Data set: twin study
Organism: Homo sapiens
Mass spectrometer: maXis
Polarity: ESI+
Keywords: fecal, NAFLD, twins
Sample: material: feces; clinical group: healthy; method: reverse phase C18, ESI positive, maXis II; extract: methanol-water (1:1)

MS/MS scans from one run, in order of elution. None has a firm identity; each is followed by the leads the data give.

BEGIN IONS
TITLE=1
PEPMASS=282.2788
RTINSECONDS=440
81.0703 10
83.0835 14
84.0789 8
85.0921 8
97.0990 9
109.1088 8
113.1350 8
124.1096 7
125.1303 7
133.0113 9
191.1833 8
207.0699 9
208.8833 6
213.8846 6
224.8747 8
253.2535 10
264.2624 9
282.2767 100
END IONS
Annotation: Tentative composition C18H36NO+.

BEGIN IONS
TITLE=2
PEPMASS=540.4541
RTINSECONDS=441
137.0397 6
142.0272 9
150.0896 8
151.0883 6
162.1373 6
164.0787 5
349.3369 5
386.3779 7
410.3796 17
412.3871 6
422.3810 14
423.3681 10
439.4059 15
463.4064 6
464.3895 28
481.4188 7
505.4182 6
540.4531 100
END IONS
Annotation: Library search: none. Formula: undetermined.

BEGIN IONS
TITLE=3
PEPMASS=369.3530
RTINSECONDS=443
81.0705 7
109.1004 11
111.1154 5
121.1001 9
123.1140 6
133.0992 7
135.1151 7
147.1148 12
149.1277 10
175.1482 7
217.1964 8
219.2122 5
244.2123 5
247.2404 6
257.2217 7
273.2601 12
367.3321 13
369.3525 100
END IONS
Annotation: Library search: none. Formula: undetermined. By mass alone: 149.1277 C6H17N2O2+, 135.1151 C10H15+, 121.1001 C9H13+, 111.1154 C8H15+, 109.1004 C8H13+.

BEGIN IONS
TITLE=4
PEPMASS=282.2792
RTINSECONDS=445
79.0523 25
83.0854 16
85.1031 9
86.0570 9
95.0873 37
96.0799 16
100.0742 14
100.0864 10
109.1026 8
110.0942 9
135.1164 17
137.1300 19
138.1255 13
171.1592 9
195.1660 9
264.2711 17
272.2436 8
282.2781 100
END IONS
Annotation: Composition C18H36NO+; not identified further.

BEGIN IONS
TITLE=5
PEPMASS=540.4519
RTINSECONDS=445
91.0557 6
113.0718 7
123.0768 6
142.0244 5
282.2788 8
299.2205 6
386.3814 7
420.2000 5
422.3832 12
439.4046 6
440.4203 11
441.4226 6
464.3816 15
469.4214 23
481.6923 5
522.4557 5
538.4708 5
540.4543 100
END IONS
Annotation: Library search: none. Formula: undetermined.

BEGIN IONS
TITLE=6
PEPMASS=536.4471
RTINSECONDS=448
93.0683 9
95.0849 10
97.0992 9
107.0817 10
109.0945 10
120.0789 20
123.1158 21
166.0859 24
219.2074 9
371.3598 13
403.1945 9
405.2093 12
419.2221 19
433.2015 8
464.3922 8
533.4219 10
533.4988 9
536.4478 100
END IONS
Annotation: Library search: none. Formula: undetermined. By mass alone: 166.0859 C9H12NO2+, 123.1158 C9H15+, 95.0849 C7H11+.

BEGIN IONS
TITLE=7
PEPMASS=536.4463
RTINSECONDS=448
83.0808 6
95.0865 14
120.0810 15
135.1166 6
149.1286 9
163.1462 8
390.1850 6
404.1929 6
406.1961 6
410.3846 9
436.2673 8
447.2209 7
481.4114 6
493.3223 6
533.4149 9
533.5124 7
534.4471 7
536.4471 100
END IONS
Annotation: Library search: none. Formula: undetermined. By mass alone: 163.1462 C12H19+, 135.1166 C10H15+.

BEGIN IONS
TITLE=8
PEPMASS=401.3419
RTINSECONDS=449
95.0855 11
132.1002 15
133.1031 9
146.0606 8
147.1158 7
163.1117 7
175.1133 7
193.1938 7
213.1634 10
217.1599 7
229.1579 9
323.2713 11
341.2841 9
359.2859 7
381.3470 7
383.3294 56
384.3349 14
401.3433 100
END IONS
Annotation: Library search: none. Formula: undetermined. Losses from the precursor: H2O to 383.3294. By mass alone: 147.1158 C11H15+, 95.0855 C7H11+.
